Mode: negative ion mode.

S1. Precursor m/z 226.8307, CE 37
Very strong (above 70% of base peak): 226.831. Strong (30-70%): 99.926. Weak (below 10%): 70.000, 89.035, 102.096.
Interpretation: Reads as inorganic or metal-containing ion. Elutes at 54.8 min.

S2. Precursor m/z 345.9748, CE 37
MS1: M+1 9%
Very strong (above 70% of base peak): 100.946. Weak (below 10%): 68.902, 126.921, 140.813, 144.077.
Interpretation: Reads as inorganic or metal-containing ion. Elutes at 54.9 min.

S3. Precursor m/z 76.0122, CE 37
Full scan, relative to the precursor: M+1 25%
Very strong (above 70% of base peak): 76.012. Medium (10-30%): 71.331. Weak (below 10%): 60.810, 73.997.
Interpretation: Composition C2H3O3-; not identified further. The selected precursor is its M+1 isotope peak. Elutes at 54.9 min.

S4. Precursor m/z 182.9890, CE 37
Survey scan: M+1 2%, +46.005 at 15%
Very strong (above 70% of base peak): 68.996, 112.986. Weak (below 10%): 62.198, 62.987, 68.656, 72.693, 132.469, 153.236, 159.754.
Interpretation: Composition C3HF6O2-; not identified further. Elutes at 55.0 min.
Annotated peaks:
68.996: CF3-
112.986: C2F3O2- (CHF3 lost)

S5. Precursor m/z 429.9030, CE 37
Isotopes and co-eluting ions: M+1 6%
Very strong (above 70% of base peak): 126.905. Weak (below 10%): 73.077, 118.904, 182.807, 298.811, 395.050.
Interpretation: Reads as inorganic or metal-containing ion. Elutes at 55.0 min.

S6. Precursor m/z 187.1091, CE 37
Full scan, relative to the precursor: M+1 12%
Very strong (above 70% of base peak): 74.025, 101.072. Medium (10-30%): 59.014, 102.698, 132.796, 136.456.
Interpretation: C8H15N2O3-; most likely C8H16N2O3 as [M-H]-. No structure assigned. Class: Carboxylic acids and derivatives. Elutes at 55.1 min.
Annotated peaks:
59.014: C2H3O2-
74.025: C2H4NO2-
101.072: C4H9N2O- (C4H6O2 lost)

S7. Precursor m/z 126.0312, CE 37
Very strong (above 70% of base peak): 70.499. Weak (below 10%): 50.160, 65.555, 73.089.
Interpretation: Tentative composition C4H4N3O2-. A better scan would help confirm this. Some main peaks are unassigned, so the spectrum may be mixed. The spectrum may be mixed. Elutes at 55.1 min.

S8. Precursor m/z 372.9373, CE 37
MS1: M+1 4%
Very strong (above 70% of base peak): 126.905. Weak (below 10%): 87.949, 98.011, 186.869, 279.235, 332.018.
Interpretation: Reads as inorganic or metal-containing ion. Elutes at 55.4 min.

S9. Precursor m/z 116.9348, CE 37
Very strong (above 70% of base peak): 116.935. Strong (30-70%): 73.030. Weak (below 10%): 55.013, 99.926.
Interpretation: Tentative composition C3H2Br-. Elutes at 55.4 min.

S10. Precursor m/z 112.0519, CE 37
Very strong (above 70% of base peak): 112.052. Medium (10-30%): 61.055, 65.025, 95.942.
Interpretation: Composition C4H6N3O-; not identified further. Elutes at 55.6 min.

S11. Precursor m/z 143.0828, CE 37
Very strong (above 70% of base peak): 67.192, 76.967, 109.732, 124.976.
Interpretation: Tentative composition C6H11N2O2-. A better scan would help confirm this. Some main peaks are unassigned, so the spectrum may be mixed. Elutes at 55.6 min.

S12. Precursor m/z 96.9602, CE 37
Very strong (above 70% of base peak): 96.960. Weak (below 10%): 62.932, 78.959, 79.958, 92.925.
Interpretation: Reads as inorganic or metal-containing ion. Elutes at 55.7 min.

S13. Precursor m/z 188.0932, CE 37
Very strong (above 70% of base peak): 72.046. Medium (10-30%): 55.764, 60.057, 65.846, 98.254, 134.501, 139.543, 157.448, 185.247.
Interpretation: Tentative composition C8H14NO4-. A better scan would help confirm this. Some main peaks are unassigned, so the spectrum may be mixed. Elutes at 55.8 min.

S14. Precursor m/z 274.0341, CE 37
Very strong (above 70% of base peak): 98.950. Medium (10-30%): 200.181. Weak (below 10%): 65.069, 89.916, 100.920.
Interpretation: Reads as inorganic or metal-containing ion. Elutes at 55.9 min.

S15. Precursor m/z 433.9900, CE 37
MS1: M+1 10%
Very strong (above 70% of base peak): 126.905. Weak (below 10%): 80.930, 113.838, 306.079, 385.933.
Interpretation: Reads as inorganic or metal-containing ion. Elutes at 56.0 min.

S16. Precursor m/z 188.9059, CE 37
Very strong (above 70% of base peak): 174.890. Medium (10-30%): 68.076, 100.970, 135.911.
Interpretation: Reads as inorganic or metal-containing ion. Elutes at 56.0 min.

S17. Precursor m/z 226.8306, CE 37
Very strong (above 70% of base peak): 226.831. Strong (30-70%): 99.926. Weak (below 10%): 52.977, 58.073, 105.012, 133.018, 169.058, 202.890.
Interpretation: Reads as inorganic or metal-containing ion. Elutes at 56.1 min.

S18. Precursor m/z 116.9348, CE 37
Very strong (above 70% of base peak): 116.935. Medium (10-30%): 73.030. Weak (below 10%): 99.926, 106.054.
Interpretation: Tentative composition C3H2Br-. Elutes at 56.2 min.

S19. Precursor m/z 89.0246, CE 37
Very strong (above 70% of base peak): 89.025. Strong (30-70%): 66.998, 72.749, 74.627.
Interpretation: Composition C3H5O3-; not identified further. A better scan would help confirm this. Some main peaks are unassigned, so the spectrum may be mixed. Elutes at 56.3 min.

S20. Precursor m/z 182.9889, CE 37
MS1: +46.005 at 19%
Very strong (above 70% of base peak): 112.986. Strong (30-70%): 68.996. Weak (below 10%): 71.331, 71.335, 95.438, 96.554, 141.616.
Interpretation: Composition C3HF6O2-; not identified further. Elutes at 56.6 min.
Annotated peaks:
68.996: CF3-
112.986: C2F3O2- (CHF3 lost)

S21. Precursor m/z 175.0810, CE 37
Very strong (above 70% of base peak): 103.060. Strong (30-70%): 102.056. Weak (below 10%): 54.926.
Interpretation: C8H15O2S-; most likely C8H16O2S as [M-H]-. No structure assigned. Elutes at 56.6 min.
Possible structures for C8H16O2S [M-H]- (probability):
3-(3-methylbutylsulfanyl)propanoic acid, CC(C)CCSCCC(=O)O (18%)
3-pentylsulfanylpropanoic acid, CCCCCSCCC(=O)O (15%)
not listed (67%)
Annotated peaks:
103.060: C5H11S- (C3H4O2 lost)

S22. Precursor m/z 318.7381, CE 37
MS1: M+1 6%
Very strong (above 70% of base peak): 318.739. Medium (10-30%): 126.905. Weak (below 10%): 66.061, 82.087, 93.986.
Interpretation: Reads as inorganic or metal-containing ion. Elutes at 56.7 min.

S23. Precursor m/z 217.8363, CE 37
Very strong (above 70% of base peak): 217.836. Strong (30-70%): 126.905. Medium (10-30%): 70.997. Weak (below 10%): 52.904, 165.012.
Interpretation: Reads as inorganic or metal-containing ion. Elutes at 56.8 min.

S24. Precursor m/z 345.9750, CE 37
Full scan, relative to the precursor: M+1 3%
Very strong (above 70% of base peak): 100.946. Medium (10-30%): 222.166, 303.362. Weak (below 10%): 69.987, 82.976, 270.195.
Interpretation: Reads as inorganic or metal-containing ion. Elutes at 57.0 min.

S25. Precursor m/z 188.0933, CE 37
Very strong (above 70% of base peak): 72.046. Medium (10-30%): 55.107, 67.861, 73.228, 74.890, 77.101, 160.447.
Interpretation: C8H14NO4-; most likely C8H15NO4 as [M-H]-. No structure assigned. Some main peaks are unassigned, so the spectrum may be mixed. Elutes at 57.0 min.

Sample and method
Sample origin: Mus musculus
Acquired on: Thermo Q Exactive Plus Orbitrap
Study design: Primary hepatocytes from GLS2 knockout and wild-type mice were compared after a glutamine-free period and 60 min of glutamine resupply. The aim was to find metabolite features altered by GLS2 loss and to test a retention time prediction model for identifying them.
Time: 60 min after glutamine
Material: primary hepatocytes
Genotype: GLS2 knockout
Treatment: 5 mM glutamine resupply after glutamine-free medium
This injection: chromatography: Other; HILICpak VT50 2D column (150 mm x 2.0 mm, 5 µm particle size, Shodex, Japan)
Project: GLS2KO vs WT mouse hepatocytes
